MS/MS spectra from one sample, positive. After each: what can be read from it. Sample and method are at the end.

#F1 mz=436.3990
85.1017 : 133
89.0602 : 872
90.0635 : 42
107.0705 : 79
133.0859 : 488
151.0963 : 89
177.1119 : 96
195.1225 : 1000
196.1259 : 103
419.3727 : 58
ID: Tentatively 2-[2-[2-(2-hexadecoxyethoxy)ethoxy]ethoxy]ethanol, CCCCCCCCCCCCCCCCOCCOCCOCCOCCO or a related isomer (C24H50O5, [M+NH4]+). Retention 6.0 min.
Candidates for C24H50O5 [M+NH4]+, with the chance of each: 2-[2-[2-(2-hexadecoxyethoxy)ethoxy]ethoxy]ethanol, CCCCCCCCCCCCCCCCOCCOCCOCCOCCO, p=0.43; none of these, p=0.57
Peak formulas, by exact mass: 85.1017 = C6H13+; 107.0705 = C4H11O3+; 151.0963 = C6H15O4+; 195.1225 = C8H19O5+; 419.3727 = C24H51O5+ (NH3 lost)

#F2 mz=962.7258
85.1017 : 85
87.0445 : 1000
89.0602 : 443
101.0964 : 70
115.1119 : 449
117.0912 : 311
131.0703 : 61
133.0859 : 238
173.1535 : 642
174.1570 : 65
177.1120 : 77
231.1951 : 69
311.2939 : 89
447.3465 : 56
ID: By mass alone: 173.1535 C10H21O2+, 133.0859 C6H13O3+, 131.0703 C6H11O3+, 117.0912 C6H13O2+, 115.1119 C7H15O+, 101.0964 C6H13O+, 89.0602 C4H9O2+, 87.0445 C4H7O2+, 85.1017 C6H13+. No formula scored well. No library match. Retention 6.0 min.

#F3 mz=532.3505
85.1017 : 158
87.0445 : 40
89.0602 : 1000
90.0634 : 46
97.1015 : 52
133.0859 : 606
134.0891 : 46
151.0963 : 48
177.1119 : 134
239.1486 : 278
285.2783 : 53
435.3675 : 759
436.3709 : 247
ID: Tentatively CCCCCCCCCCCCCCOCCOCCOCCOCCOCCOS(=O)(=O)O or a related isomer (C24H50O9S, [M+NH4]+). Retention 6.1 min.
Candidates for C24H50O9S [M+NH4]+, with the chance of each: CCCCCCCCCCCCCCOCCOCCOCCOCCOCCOS(=O)(=O)O, p=0.59; none of these, p=0.41
Peak formulas, by exact mass: 85.1017 = C6H13+; 87.0445 = C4H7O2+; 89.0602 = C4H9O2+; 97.1015 = C7H13+; 133.0859 = C6H13O3+; 151.0963 = C6H15O4+; 177.1119 = C8H17O4+; 239.1486 = C10H23O6+; 285.2783 = C18H37O2+; 435.3675 = C24H51O6+ (H3NO3S lost)

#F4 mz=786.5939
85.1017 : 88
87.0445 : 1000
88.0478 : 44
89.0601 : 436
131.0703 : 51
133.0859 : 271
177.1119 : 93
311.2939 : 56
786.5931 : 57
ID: Tentatively CCCCCCCCCCCCCCCCCC(=O)OCCOCCOCCOCCOCCOCCOCCOCCOCCOCCOCCO or a related isomer (C40H80O13, [M+NH4]+). A better scan would help confirm this. Retention 6.1 min.
Candidates for C40H80O13 [M+NH4]+, with the chance of each: CCCCCCCCCCCCCCCCCC(=O)OCCOCCOCCOCCOCCOCCOCCOCCOCCOCCOCCO, p=0.57; none of these, p=0.43
Peak formulas, by exact mass: 85.1017 = C6H13+; 87.0445 = C4H7O2+; 89.0601 = C4H9O2+; 131.0703 = C6H11O3+; 133.0859 = C6H13O3+; 177.1119 = C8H17O4+; 311.2939 = C20H39O2+; 786.5931 = C40H84NO13+ (precursor)

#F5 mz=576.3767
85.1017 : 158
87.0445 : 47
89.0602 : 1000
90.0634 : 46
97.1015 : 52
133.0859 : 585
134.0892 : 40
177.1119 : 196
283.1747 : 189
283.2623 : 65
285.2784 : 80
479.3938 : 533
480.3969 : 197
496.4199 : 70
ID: Tentatively CCCCCCCCCCCCCCOCCOCCOCCOCCOCCOCCOS(=O)(=O)O or a related isomer (C26H54O10S, [M+NH4]+). Retention 6.1 min.
Candidates for C26H54O10S [M+NH4]+, with the chance of each: CCCCCCCCCCCCCCOCCOCCOCCOCCOCCOCCOS(=O)(=O)O, p=0.54; none of these, p=0.46
Peak formulas, by exact mass: 85.1017 = C6H13+; 87.0445 = C4H7O2+; 89.0602 = C4H9O2+; 97.1015 = C7H13+; 133.0859 = C6H13O3+; 177.1119 = C8H17O4+; 283.1747 = C12H27O7+; 283.2623 = C18H35O2+; 285.2784 = C18H37O2+; 479.3938 = C26H55O7+ (H3NO3S lost)

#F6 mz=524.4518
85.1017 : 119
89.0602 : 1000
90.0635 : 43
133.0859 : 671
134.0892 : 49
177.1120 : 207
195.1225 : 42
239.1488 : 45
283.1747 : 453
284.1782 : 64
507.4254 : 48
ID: Tentatively CCCCCCCCCCCCCCCCOCCOCCOCCOCCOCCOCCO or a related isomer (C28H58O7, [M+NH4]+). Retention 6.1 min.
Candidates for C28H58O7 [M+NH4]+, with the chance of each: CCCCCCCCCCCCCCCCOCCOCCOCCOCCOCCOCCO, p=0.57; none of these, p=0.43
Peak formulas, by exact mass: 85.1017 = C6H13+; 195.1225 = C8H19O5+; 239.1488 = C10H23O6+; 283.1747 = C12H27O7+; 507.4254 = C28H59O7+ (NH3 lost)

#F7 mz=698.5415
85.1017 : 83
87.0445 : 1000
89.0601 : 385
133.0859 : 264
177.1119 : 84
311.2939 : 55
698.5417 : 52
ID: Tentatively CCCCCCCCCCCCCCCCCC(=O)OCCOCCOCCOCCOCCOCCOCCOCCOCCO or a related isomer (C36H72O11, [M+NH4]+). A better scan would help confirm this. Retention 6.1 min.
Candidates for C36H72O11 [M+NH4]+, with the chance of each: CCCCCCCCCCCCCCCCCC(=O)OCCOCCOCCOCCOCCOCCOCCOCCOCCO, p=0.52; none of these, p=0.48
Peak formulas, by exact mass: 85.1017 = C6H13+; 87.0445 = C4H7O2+; 89.0601 = C4H9O2+; 133.0859 = C6H13O3+; 177.1119 = C8H17O4+; 311.2939 = C20H39O2+; 698.5417 = C36H76NO11+ (precursor)

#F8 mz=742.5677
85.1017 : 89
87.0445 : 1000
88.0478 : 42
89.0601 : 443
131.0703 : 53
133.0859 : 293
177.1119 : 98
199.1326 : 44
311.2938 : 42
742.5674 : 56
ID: Tentative composition C38H80NO12+. Another ion of the same compound would help confirm this. Retention 6.1 min.
Peak formulas, by exact mass: 85.1017 = C6H13+; 87.0445 = C4H7O2+; 89.0601 = C4H9O2+; 131.0703 = C6H11O3+; 133.0859 = C6H13O3+; 177.1119 = C8H17O4+; 199.1326 = C11H19O3+; 311.2938 = C20H39O2+; 742.5674 = C38H80NO12+ (precursor)

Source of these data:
Source given for the study: environmental samples
Mass spectrometer: Q Exactive
Sample metadata: material: surface swab; setting: roommates apartment; extract: 50% ethanol swab
Study: MS Human Habitat Group 4
